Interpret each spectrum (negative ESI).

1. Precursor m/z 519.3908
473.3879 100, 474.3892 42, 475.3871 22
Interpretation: Composition C28H55O8-; not identified further. A better scan would help confirm this. Eluted at 9.6 min.

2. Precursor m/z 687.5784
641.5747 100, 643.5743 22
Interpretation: Best ion formula, uncertain: C40H79O8-. A better scan would help confirm this. Confidence 0.87. Eluted at 9.7 min.
Assigned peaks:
- 641.5747: C39H77O6- loss of CH2O2

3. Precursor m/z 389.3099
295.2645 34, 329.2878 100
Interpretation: Best ion formula, uncertain: C22H45O3S-. This ion alone may not settle the call. Confidence 0.52. Eluted at 9.7 min.
Assigned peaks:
- 295.2645: C19H35O2- loss of C3H10OS
- 329.2878: C20H41OS- loss of C2H4O2

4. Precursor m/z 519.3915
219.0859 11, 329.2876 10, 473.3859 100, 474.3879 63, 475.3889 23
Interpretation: Composition C28H55O8-; not identified further. A better scan would help confirm this. Confidence 0.94. Eluted at 9.7 min.
Assigned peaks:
- 473.3859: C27H53O6- loss of CH2O2

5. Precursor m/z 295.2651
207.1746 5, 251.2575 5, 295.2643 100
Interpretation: Composition C19H35O2-; not identified further. A better scan would help confirm this. Confidence 0.93. Eluted at 9.7 min.
Assigned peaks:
- 207.1746: C14H23O- loss of C5H12O
- 295.2643: precursor

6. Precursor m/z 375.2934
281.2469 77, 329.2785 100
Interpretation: Best ion formula, uncertain: C21H43O3S-. This ion alone may not settle the call. Some main peaks are unassigned, so the spectrum may be mixed. Eluted at 9.7 min.

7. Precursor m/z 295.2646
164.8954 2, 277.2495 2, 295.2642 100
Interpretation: Best ion formula, uncertain: C19H35O2-. A better scan would help confirm this. Eluted at 9.7 min.

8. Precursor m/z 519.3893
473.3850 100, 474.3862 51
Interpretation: Best ion formula, uncertain: C28H55O8-. Confidence 0.72. Eluted at 9.7 min.
Assigned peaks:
- 473.3850: C27H53O6- loss of CH2O2

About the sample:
Source: Asparagopsis taxiformis
Instrument: Bruker timsTOF
Sampling year: 2022
Material: gametophyte thalli
Time: Summer
Run details: month: 8; fractiontype: I'
Data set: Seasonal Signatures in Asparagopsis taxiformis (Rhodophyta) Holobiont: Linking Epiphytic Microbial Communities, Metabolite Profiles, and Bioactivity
